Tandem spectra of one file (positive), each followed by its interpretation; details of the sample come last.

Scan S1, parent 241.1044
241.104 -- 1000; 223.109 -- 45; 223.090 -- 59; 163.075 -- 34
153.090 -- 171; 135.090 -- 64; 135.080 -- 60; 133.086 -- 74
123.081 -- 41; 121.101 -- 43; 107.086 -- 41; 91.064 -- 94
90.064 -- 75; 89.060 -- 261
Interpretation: Low-mass fragments fit 133.086 C6H13O3+, 89.060 C4H9O2+. Eluted at 138 s.

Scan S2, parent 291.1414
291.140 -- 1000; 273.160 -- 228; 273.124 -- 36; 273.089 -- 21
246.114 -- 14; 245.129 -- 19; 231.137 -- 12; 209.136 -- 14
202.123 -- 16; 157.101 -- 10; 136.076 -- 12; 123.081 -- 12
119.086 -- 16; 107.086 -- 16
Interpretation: Low-mass fragments fit 136.076 C8H10NO+, 119.086 C9H11+, 107.086 C8H11+. Eluted at 118 s.

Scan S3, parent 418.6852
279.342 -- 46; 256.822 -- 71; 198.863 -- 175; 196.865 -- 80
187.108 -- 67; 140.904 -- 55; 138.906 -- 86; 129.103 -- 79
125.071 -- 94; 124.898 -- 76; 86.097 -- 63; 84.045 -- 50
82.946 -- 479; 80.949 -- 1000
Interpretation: Likely inorganic or metal-containing ion. Eluted at 48 s.

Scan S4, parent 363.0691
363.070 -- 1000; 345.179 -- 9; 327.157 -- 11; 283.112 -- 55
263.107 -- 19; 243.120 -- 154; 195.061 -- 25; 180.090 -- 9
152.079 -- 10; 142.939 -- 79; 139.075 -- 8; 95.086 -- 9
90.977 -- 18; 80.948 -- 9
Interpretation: Neutral losses: SO3 to 283.112. Low-mass fragments fit 95.086 C7H11+. Eluted at 113 s.

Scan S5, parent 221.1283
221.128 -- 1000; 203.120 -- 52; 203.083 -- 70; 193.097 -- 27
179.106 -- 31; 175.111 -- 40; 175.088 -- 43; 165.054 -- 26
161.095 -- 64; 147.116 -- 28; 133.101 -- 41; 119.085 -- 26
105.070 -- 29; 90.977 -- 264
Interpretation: Tentative composition C12H17N2O2+. Eluted at 87 s.

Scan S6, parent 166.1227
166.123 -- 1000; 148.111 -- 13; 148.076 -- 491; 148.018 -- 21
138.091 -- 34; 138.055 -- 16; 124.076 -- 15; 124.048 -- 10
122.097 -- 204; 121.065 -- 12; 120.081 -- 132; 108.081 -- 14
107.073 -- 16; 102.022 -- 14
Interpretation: Ion formula C10H16NO+; adduct and structure open. Eluted at 51 s.

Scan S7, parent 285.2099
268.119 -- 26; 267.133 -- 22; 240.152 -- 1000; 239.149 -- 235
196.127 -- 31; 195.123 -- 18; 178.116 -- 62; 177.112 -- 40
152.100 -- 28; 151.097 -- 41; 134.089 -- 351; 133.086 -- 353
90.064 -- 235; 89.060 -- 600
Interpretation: Ion formula C12H30NO6+; adduct and structure open. What was isolated is the M+1 isotope of that ion. Eluted at 140 s.

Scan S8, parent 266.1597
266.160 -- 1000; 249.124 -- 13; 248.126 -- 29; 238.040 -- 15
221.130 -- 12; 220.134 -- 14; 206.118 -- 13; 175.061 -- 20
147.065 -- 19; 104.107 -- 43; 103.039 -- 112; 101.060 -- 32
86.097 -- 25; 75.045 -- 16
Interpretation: Neutral losses: C6H10O5 to 104.107, C6H12O6 to 86.097. Formula candidates: C11H24NO6+ 0.58. Assuming C11H24NO6+: fragments: 147.065 C6H11O4+, 103.039 C4H7O3+, 101.060 C5H9O2+, 75.045 C3H7O2+. Eluted at 49 s.

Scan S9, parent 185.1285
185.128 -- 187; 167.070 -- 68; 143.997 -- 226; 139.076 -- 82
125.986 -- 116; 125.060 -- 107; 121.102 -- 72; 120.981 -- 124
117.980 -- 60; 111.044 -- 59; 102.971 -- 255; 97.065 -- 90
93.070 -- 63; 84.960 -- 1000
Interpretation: Tentative composition C9H17N2O2+. This scan alone may not settle the call. Some main peaks are unassigned, so the spectrum may be mixed. Eluted at 30 s.

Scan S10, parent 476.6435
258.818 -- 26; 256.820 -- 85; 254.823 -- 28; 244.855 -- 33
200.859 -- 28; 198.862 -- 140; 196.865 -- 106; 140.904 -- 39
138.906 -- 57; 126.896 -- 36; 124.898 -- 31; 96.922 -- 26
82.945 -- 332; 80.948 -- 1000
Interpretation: Likely inorganic or metal-containing ion. Eluted at 37 s.

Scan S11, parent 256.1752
239.149 -- 784 <C10H23O6+ (NH3 lost)>; 239.103 -- 77; 239.057 -- 107; 238.145 -- 70
238.108 -- 67; 232.928 -- 82; 204.933 -- 69; 195.123 -- 76 <C8H19O5+ (C2H7NO lost)>
177.113 -- 83 <C8H17O4+ (C2H9NO2 lost)>; 177.098 -- 117; 160.071 -- 107; 151.096 -- 82 <C6H15O4+>
133.086 -- 725 <C6H13O3+>; 89.060 -- 1000 <C4H9O2+>
Interpretation: [M+NH4]+ of C10H22O6, probably pentaethylene glycol, OCCOCCOCCOCCOCCO. Likely class: Organooxygen compounds. Eluted at 108 s.
Candidates for C10H22O6 [M+NH4]+, with the chance of each: pentaethylene glycol, OCCOCCOCCOCCOCCO, p=87%; not listed, p=13%

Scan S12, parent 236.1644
236.165 -- 1000 <precursor>; 218.154 -- 66 <C14H20NO+ (H2O lost)>; 218.118 -- 114; 200.107 -- 26
190.123 -- 59 <C12H16NO+ (C2H6O lost)>; 183.102 -- 18; 178.123 -- 36 <C11H16NO+ (C3H6O lost)>; 176.106 -- 19
172.112 -- 17 <C12H14N+ (C2H8O2 lost)>; 162.128 -- 38 <C11H16N+ (C3H6O2 lost)>; 122.097 -- 59 <C8H12N+>; 121.089 -- 30
115.076 -- 24 <C6H11O2+>; 97.065 -- 32 <C6H9O+>
Interpretation: Likely formula C14H21NO2 ([M+H]+, ion C14H22NO2+). Eluted at 130 s.

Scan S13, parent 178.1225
178.122 -- 1000 <precursor>; 161.079 -- 97; 160.112 -- 39 <C11H14N+ (H2O lost)>; 160.075 -- 23
150.091 -- 10 <C9H12NO+ (C2H4 lost)>; 136.075 -- 18 <C8H10NO+ (C3H6 lost)>; 135.104 -- 34 <C9H13N+•>; 133.065 -- 71 <C9H9O+ (C2H7N lost)>
131.974 -- 12; 129.953 -- 20; 121.089 -- 41; 119.049 -- 22 <C8H7O+ (C3H9N lost)>
113.964 -- 23; 101.060 -- 18
Interpretation: Ion formula C11H16NO+; adduct and structure open. This scan alone may not settle the call. Eluted at 114 s.

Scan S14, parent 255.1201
255.121 -- 1000 <precursor>; 238.106 -- 54; 237.124 -- 66; 210.113 -- 33
192.101 -- 34; 191.107 -- 55; 177.091 -- 34 <C11H13O2+ (H7NaO3 lost)>; 153.089 -- 61 <C7H14NaO2+>
152.070 -- 40; 149.096 -- 42 <C10H13O+>; 135.081 -- 33 <C9H11O+>; 125.021 -- 165 <C4H6NaO3+>
123.081 -- 30; 121.101 -- 34
Interpretation: Tentative composition C11H20NaO5+. Eluted at 134 s.

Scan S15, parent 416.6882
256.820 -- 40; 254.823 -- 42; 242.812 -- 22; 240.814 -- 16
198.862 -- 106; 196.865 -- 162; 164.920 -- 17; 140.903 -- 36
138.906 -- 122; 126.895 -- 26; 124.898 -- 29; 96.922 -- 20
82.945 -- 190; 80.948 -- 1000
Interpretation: Likely inorganic or metal-containing ion. Eluted at 47 s.

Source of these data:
Source given for the study: environmental samples
Acquired on: Q Exactive
Preparation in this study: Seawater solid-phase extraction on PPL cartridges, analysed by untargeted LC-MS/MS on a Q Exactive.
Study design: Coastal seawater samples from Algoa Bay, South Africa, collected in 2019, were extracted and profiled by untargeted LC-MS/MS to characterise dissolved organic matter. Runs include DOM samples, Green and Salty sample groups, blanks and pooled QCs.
Material: coastal sea water DOM
Extract: PPL solid-phase extraction
Study: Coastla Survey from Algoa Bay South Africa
